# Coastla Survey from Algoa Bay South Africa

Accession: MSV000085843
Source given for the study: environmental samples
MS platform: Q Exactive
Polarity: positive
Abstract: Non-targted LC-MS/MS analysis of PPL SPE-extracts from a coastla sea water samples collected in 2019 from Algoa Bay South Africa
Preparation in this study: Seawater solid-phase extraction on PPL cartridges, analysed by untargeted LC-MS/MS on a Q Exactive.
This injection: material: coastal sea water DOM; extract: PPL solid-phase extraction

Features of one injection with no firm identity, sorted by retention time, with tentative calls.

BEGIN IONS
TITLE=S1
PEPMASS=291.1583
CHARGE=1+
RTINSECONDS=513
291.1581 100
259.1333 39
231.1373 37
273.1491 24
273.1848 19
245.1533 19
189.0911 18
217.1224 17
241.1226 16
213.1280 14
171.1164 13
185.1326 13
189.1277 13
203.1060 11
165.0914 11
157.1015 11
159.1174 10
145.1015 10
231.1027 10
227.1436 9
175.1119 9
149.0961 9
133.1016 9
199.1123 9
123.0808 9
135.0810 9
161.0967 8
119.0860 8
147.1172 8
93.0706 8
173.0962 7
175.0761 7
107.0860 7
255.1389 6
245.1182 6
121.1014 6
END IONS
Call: Losses from the precursor: H2O to 273.1491, CH4O to 259.1333, CH2O2 to 245.1533, C2H4O2 to 231.1373. By mass alone: 159.1174 C12H15+, 157.1015 C12H13+, 147.1172 C11H15+, 145.1015 C11H13+, 135.0810 C9H11O+, 123.0808 C8H11O+, 121.1014 C9H13+, 119.0860 C9H11+, 107.0860 C8H11+, 93.0706 C7H9+.

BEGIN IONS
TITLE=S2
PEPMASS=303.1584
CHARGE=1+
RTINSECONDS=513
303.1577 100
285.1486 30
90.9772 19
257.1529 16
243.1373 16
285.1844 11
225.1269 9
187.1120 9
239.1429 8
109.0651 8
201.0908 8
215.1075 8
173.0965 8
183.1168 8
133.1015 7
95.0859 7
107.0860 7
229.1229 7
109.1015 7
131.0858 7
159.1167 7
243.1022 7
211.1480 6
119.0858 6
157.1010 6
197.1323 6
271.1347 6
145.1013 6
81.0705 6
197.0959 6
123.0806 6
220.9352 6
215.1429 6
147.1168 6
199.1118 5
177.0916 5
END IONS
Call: Losses from the precursor: H2O to 285.1486, CH2O2 to 257.1529, C2H4O2 to 243.1373, CH2O2 + H2O to 239.1429. By mass alone: 159.1167 C12H15+, 157.1010 C12H13+, 147.1168 C11H15+, 145.1013 C11H13+, 131.0858 C10H11+, 123.0806 C8H11O+, 119.0858 C9H11+, 109.1015 C8H13+, 109.0651 C7H9O+, 107.0860 C8H11+, 95.0859 C7H11+, 81.0705 C6H9+.

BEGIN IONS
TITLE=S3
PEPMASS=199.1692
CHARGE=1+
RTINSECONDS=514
199.1688 100 precursor
81.0705 83 C6H9+ (loss of C6H14O2)
107.0858 44 C8H11+ (loss of C4H12O2)
123.1171 35 C9H15+ (loss of C3H8O2)
121.1013 35 C9H13+ (loss of C3H10O2)
163.1479 34 C12H19+ (loss of 2 H2O)
158.1539 33
95.0859 24 C7H11+ (loss of C5H12O2)
93.0704 24 C7H9+ (loss of C5H14O2)
83.0862 16 C6H11+ (loss of C6H12O2)
135.1170 14 C10H15+ (loss of C2H8O2)
125.0025 14
79.0548 11 C6H7+ (loss of C6H16O2)
85.0655 10 C5H9O+ (loss of C7H14O)
99.0806 10 C6H11O+ (loss of C6H12O)
106.9924 10
158.0029 9
153.0906 9
135.0804 9
109.1014 9 C8H13+ (loss of C4H10O2)
181.0853 6
125.0962 6 C8H13O+ (loss of C4H10O)
97.1011 6 C7H13+ (loss of C5H10O2)
139.0749 5
102.0916 5
163.0751 5
143.0857 5
139.1116 5 C9H15O+ (loss of C3H8O)
111.0803 4 C7H11O+ (loss of C5H12O)
97.0650 4 C6H9O+ (loss of C6H14O)
171.1166 4
121.0647 4
123.0804 4
109.0647 4 C7H9O+ (loss of C5H14O)
117.0693 4
157.1005 3
END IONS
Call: C12H23O2+; most likely C12H22O2 as [M+H]+. No structure assigned. Estimated probability 0.81.

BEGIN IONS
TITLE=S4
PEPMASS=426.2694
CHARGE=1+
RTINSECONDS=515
145.0860 100 C7H13O3+
131.0704 33 C6H11O3+
87.0447 10 C4H7O2+
385.1598 7
107.0860 5 C8H11+
391.2099 5
385.2011 5
377.1960 5
373.2007 5
133.1012 4
331.1909 4
391.1693 4
345.2082 4
125.0597 4
119.0861 4
363.2171 3
179.1062 3
390.2001 3
203.1273 3
171.1166 3
81.0704 3
173.0953 3
229.1237 3
95.0860 3
151.0753 3
83.0499 3
121.1013 3
313.1797 3
359.1850 3
349.1658 3
409.1815 3
363.1787 3
135.0802 3
149.0962 3
187.0762 3
327.1604 2
END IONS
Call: C19H40NO9+; most likely C19H36O9 as [M+NH4]+. No structure assigned. Estimated probability 0.71.

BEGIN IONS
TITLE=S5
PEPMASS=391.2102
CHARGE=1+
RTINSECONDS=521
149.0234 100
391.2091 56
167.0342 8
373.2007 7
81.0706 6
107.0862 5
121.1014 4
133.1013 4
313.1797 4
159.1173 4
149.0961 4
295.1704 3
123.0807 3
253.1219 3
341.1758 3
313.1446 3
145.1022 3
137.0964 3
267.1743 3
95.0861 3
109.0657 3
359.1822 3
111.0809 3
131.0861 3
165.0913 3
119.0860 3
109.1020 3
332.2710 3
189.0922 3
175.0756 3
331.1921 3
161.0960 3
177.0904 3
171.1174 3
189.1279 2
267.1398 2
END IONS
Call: Formula candidates: C22H31O6+ (96% of fragment height). Under C22H31O6+: fragment formulas: 373.2007 C22H29O5+, 313.1797 C20H25O3+, 167.0342 C8H7O4+, 159.1173 C12H15+, 149.0234 C8H5O3+, 121.1014 C9H13+, 107.0862 C8H11+, 81.0706 C6H9+. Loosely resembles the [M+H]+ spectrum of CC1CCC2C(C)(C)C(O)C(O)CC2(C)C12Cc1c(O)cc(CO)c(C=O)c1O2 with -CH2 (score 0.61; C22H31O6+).

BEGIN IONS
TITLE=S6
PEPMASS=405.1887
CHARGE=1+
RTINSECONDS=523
405.1877 100 precursor
387.2161 6
328.0135 5
95.0862 4 C7H11+
81.0706 4 C6H9+
157.1019 4 C12H13+
133.1012 4
119.0859 3 C9H11+
173.0963 3 C12H13O+
93.0705 3 C7H9+
105.0701 3 C8H9+
109.0654 3 C7H9O+
373.1621 3 C19H26NaO6+ (loss of CH4O)
355.1917 3
229.1236 3 C15H17O2+ (loss of C5H13NaO5)
107.0857 3 C8H11+
355.1522 3
123.0812 3 C8H11O+
109.1012 3 C8H13+
187.1128 3 C13H15O+
145.1011 3 C11H13+
125.0603 2 C7H9O2+
83.0496 2 C5H7O+
369.2060 2
327.1611 2 C20H23O4+ (loss of H7NaO3)
171.1162 2
327.1964 2
215.1071 2 C14H15O2+ (loss of C6H15NaO5)
79.0550 2 C6H7+
137.0604 2 C8H9O2+
387.1730 2
147.1177 2 C11H15+
149.0960 2 C10H13O+
177.0910 2 C11H13O2+
135.0805 2 C9H11O+
149.0599 2 C9H9O2+
END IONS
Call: Ion formula probably C20H30NaO7+. Estimated probability 0.63.

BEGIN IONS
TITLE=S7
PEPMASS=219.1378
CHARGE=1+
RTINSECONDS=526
219.1371 100 precursor
163.0747 13
159.1169 12 C12H15+ (loss of C2H4O2)
173.1326 11 C13H17+ (loss of CH2O2)
201.1272 11 C14H17O+ (loss of H2O)
82.9457 10
145.1010 9 C11H13+ (loss of C3H6O2)
131.0856 8 C10H11+ (loss of C4H8O2)
177.1276 6 C12H17O+ (loss of C2H2O)
121.1008 6 C9H13+ (loss of C5H6O2)
177.0902 5
173.0954 5
159.0797 5
105.0697 4 C8H9+ (loss of C6H10O2)
135.0800 4 C9H11O+ (loss of C5H8O)
191.1423 4
119.0855 4 C9H11+ (loss of C5H8O2)
81.0701 4 C6H9+ (loss of C8H10O2)
90.9768 4
133.1008 4
191.1058 4
107.0854 3 C8H11+ (loss of C6H8O2)
121.0644 3 C8H9O+ (loss of C6H10O)
201.0903 3
201.1628 3
135.1165 3 C10H15+ (loss of C4H4O2)
117.0697 3 C9H9+ (loss of C5H10O2)
200.9477 3
163.0867 3
147.1165 3 C11H15+ (loss of C3H4O2)
149.0956 3 C10H13O+ (loss of C4H6O)
93.0700 2 C7H9+ (loss of C7H10O2)
135.0549 2
95.0857 2 C7H11+ (loss of C7H8O2)
161.0954 2
157.1004 2
END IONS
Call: Ion formula C14H19O2+; adduct and structure open. Estimated probability 1.00.

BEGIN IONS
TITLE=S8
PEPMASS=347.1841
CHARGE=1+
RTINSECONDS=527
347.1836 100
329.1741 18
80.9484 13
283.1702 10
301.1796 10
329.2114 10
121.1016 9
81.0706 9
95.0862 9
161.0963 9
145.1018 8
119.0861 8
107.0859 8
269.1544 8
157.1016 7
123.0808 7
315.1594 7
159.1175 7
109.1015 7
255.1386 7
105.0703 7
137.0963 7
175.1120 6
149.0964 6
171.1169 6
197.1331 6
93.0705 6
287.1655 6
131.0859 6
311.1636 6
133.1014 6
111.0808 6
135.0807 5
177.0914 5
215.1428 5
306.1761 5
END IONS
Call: Losses from the precursor: H2O to 329.1741, CH4O to 315.1594, CH2O2 to 301.1796, CH2O2 + H2O to 283.1702. By mass alone: 171.1169 C13H15+, 159.1175 C12H15+, 157.1016 C12H13+, 149.0964 C10H13O+, 145.1018 C11H13+, 137.0963 C9H13O+, 135.0807 C9H11O+, 131.0859 C10H11+, 123.0808 C8H11O+, 121.1016 C9H13+, 119.0861 C9H11+, 111.0808 C7H11O+, 109.1015 C8H13+, 107.0859 C8H11+, 105.0703 C8H9+, 95.0862 C7H11+, 93.0705 C7H9+, 81.0706 C6H9+.

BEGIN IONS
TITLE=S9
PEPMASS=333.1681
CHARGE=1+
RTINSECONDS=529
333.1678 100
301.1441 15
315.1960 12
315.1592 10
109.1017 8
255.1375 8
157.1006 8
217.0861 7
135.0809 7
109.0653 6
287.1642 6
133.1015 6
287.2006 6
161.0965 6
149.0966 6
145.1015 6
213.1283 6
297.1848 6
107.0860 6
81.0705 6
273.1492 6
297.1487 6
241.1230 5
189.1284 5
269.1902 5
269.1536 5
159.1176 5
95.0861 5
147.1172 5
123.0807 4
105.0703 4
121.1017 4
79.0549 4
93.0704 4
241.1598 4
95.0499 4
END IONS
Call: Losses from the precursor: H2O to 315.1592, 2 H2O to 297.1487, CH2O2 to 287.1642, CH2O2 + H2O to 269.1536. By mass alone: 159.1176 C12H15+, 149.0966 C10H13O+, 147.1172 C11H15+, 145.1015 C11H13+, 135.0809 C9H11O+, 123.0807 C8H11O+, 121.1017 C9H13+, 109.1017 C8H13+, 109.0653 C7H9O+, 107.0860 C8H11+, 105.0703 C8H9+, 95.0861 C7H11+, 95.0499 C6H7O+, 93.0704 C7H9+, 81.0705 C6H9+, 79.0549 C6H7+.

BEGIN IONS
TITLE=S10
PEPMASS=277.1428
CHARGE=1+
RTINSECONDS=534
235.1691 100
277.1436 80 precursor
231.1379 73 C15H19O2+ (loss of CH2O2)
259.1333 57 C16H19O3+ (loss of H2O)
217.1221 51 C14H17O2+ (loss of C2H4O2)
171.1379 37
212.9462 30
193.0497 28 C10H9O4+ (loss of C6H12)
203.1059 27
241.1224 25 C16H17O2+ (loss of 2 H2O)
157.1014 23 C12H13+ (loss of C4H8O4)
171.1170 22 C13H15+ (loss of C3H6O4)
189.0909 22 C12H13O2+ (loss of C4H8O2)
259.1683 20
199.1117 19 C14H15O+ (loss of C2H6O3)
213.1278 18 C15H17O+ (loss of CH2O2 + H2O)
189.1272 18 C13H17O+ (loss of C3H4O3)
230.9577 17
175.1115 17 C12H15O+ (loss of C4H6O3)
84.9603 17
245.1175 17 C15H17O3+ (loss of CH4O)
107.0860 17 C8H11+ (loss of C8H10O4)
145.1012 16 C11H13+ (loss of C5H8O4)
161.0957 16 C11H13O+ (loss of C5H8O3)
179.1064 16 C11H15O2+ (loss of C5H6O2)
133.1009 16
215.1070 16 C14H15O2+ (loss of C2H6O2)
143.0856 14 C11H11+ (loss of C5H10O4)
185.1324 13 C14H17+ (loss of C2H4O4)
119.0858 13 C9H11+ (loss of C7H10O4)
231.1747 13
159.1169 12 C12H15+ (loss of C4H6O4)
203.1431 12 C14H19O+ (loss of C2H2O3)
165.0914 12 C10H13O2+ (loss of C6H8O2)
121.1014 11 C9H13+ (loss of C7H8O4)
151.0755 11 C9H11O2+ (loss of C7H10O2)
END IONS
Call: Ion formula C16H21O4+; adduct and structure open. Estimated probability 1.00.

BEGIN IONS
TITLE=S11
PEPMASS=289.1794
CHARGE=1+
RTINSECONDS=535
289.1799 100 precursor
90.9771 54
271.1696 48 C18H23O2+ (loss of H2O)
149.0598 48 C9H9O2+ (loss of C9H16O)
220.9350 20
229.1222 16 C15H17O2+ (loss of C3H8O)
121.1014 15 C9H13+ (loss of C9H12O3)
271.1340 14
149.0959 14 C10H13O+ (loss of C8H12O2)
191.1069 14 C12H15O2+ (loss of C6H10O)
229.1577 13
173.0957 11 C12H13O+ (loss of C6H12O2)
257.1187 11
151.0755 10 C9H11O2+ (loss of C9H14O)
243.1376 10 C16H19O2+ (loss of C2H6O)
171.1169 9 C13H15+ (loss of C5H10O3)
119.0860 9 C9H11+ (loss of C9H14O3)
211.1124 9 C15H15O+ (loss of C3H10O2)
189.1277 9 C13H17O+ (loss of C5H8O2)
187.1118 9 C13H15O+ (loss of C5H10O2)
215.1071 9 C14H15O2+ (loss of C4H10O)
177.0915 8 C11H13O2+ (loss of C7H12O)
135.0810 8 C9H11O+ (loss of C9H14O2)
133.1015 8
145.1014 8 C11H13+ (loss of C7H12O3)
157.1013 7 C12H13+ (loss of C6H12O3)
243.1746 7 C17H23O+ (loss of CH2O2)
109.0653 7 C7H9O+ (loss of C11H16O2)
147.0808 7 C10H11O+ (loss of C8H14O2)
95.0860 7 C7H11+ (loss of C11H14O3)
161.0962 6 C11H13O+ (loss of C7H12O2)
197.1328 6 C15H17+ (loss of C3H8O3)
185.1324 6 C14H17+ (loss of C4H8O3)
159.1172 6 C12H15+ (loss of C6H10O3)
183.1174 6 C14H15+ (loss of C4H10O3)
93.0703 6 C7H9+ (loss of C11H16O3)
END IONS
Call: Ion formula C18H25O3+; adduct and structure open. Estimated probability 0.99.

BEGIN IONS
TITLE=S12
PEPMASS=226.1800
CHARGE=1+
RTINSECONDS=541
226.1804 100 precursor
162.0072 94
84.9602 84
180.1746 75 C12H22N+ (loss of CH2O2)
91.0547 69 C7H7+ (loss of C6H17NO2)
143.9968 57
163.1476 29 C12H19+ (loss of CH5NO2)
95.0860 25 C7H11+ (loss of C6H13NO2)
81.0704 24 C6H9+ (loss of C7H15NO2)
121.1016 19 C9H13+ (loss of C4H11NO2)
83.0860 17 C6H11+ (loss of C7H13NO2)
107.0859 16 C8H11+ (loss of C5H13NO2)
97.1016 16 C7H13+ (loss of C6H11NO2)
102.9704 16
161.9698 16
185.0234 15
208.1701 15 C13H22NO+ (loss of H2O)
79.0548 11 C6H7+ (loss of C7H17NO2)
180.0184 10
93.0704 9 C7H9+ (loss of C6H15NO2)
181.1591 9 C12H21O+ (loss of CH3NO)
111.0809 8 C7H11O+ (loss of C6H13NO)
198.1852 8 C12H24NO+ (loss of CO)
124.1121 7 C8H14N+ (loss of C5H10O2)
109.1013 7 C8H13+ (loss of C5H11NO2)
135.1170 7 C10H15+ (loss of C3H9NO2)
117.9801 7
148.0759 6
184.9860 6
83.0495 6 C5H7O+ (loss of C8H17NO)
97.0651 6 C6H9O+ (loss of C7H15NO)
114.9566 6
147.1164 6 C11H15+ (loss of C2H9NO2)
116.0027 6
114.0916 6 C6H12NO+ (loss of C7H12O)
123.1169 5 C9H15+ (loss of C4H9NO2)
END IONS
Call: Ion formula probably C13H24NO2+. Estimated probability 0.80.

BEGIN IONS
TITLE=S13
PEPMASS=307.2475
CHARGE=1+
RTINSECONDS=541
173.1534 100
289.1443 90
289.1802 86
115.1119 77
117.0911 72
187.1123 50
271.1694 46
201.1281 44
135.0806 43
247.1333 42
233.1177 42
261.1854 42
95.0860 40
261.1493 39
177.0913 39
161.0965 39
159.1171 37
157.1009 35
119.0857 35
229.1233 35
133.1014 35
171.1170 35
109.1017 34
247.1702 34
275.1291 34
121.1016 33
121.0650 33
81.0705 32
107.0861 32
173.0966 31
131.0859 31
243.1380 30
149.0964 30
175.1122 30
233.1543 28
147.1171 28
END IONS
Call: Ion formula C16H35O5+; adduct and structure open. This scan alone may not settle the call.

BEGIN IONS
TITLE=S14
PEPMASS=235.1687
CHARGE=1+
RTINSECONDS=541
235.1685 100 precursor
152.9471 81
170.9575 69
175.1116 59 C12H15O+ (loss of C3H8O)
119.0857 47 C9H11+ (loss of C6H12O2)
133.1012 44
203.1063 40
161.0964 39 C11H13O+ (loss of C4H10O)
175.1476 37
217.1575 33
217.1213 33
147.1172 29 C11H15+ (loss of C4H8O2)
105.0704 29 C8H9+ (loss of C7H14O2)
121.1013 29 C9H13+ (loss of C6H10O2)
95.0858 27 C7H11+ (loss of C8H12O2)
175.0755 26
107.0856 25 C8H11+ (loss of C7H12O2)
189.1271 25 C13H17O+ (loss of C2H6O)
157.1011 23 C12H13+ (loss of C3H10O2)
81.0704 23 C6H9+ (loss of C9H14O2)
151.0756 22 C9H11O2+ (loss of C6H12)
161.1329 21 C12H17+ (loss of C3H6O2)
109.1015 19 C8H13+ (loss of C7H10O2)
179.1070 17 C11H15O2+ (loss of C4H8)
199.1482 17 C15H19+ (loss of 2 H2O)
91.0548 17 C7H7+ (loss of C8H16O2)
93.0704 17 C7H9+ (loss of C8H14O2)
171.1170 16 C13H15+ (loss of C2H8O2)
159.1167 16 C12H15+ (loss of C3H8O2)
147.0808 16 C10H11O+ (loss of C5H12O)
217.0863 15
189.1644 14 C14H21+ (loss of CH2O2)
193.9739 13
179.0700 13
189.0906 13
165.0913 13 C10H13O2+ (loss of C5H10)
END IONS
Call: Ion formula C15H23O2+; adduct and structure open. Estimated probability 1.00.

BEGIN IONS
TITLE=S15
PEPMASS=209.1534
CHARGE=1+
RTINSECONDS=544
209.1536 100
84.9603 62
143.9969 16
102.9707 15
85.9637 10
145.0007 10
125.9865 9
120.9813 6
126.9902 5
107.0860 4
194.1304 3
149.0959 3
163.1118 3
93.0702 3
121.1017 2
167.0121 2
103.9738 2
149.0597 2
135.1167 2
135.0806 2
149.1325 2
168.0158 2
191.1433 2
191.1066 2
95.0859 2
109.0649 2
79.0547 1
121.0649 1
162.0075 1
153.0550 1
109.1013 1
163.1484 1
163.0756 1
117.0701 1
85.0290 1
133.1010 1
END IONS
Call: Ion formula C13H21O2+; adduct and structure open. This scan alone may not settle the call.

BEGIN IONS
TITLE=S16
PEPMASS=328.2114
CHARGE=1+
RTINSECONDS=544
181.0496 100
199.0603 84 C9H11O5+ (loss of C8H19N)
139.0391 62 C7H7O3+ (loss of C10H23NO2)
209.1171 30 C12H17O3+ (loss of C5H13NO2)
293.1750 22 C17H25O4+ (loss of H2O + NH3)
149.0963 18 C10H13O+ (loss of C7H17NO4)
265.1790 12
275.1646 11 C17H23O3+ (loss of 2 H2O + NH3)
311.1853 10 C17H27O5+ (loss of NH3)
237.1128 10
279.1594 10 C16H23O4+ (loss of CH7NO)
191.1070 10
287.1282 9
287.1633 9
233.1537 9 C15H21O2+ (loss of C2H9NO3)
107.0860 7 C8H11+
261.1481 6 C16H21O3+ (loss of CH9NO2)
159.1171 6 C12H15+ (loss of C5H15NO5)
219.1381 6 C14H19O2+ (loss of C3H11NO3)
215.1437 6 C15H19O+ (loss of C2H11NO4)
119.0858 6 C9H11+
173.1328 6 C13H17+ (loss of C4H13NO5)
121.1017 6 C9H13+
109.1015 6 C8H13+
163.1120 5 C11H15O+ (loss of C6H15NO4)
205.1226 5
201.1279 5 C14H17O+ (loss of C3H13NO4)
155.1070 5 C9H15O2+ (loss of C8H15NO3)
135.0807 5 C9H11O+ (loss of C8H19NO4)
247.1694 5 C16H23O2+ (loss of CH7NO3)
93.0705 4 C7H9+
95.0861 4 C7H11+
195.1386 4 C12H19O2+ (loss of C5H11NO3)
275.2007 4
153.0555 4 C8H9O3+ (loss of C9H21NO2)
187.1482 4 C14H19+ (loss of C3H11NO5)
END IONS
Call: C17H30NO5+; most likely C17H26O5 as [M+NH4]+. No structure assigned. Estimated probability 0.83.
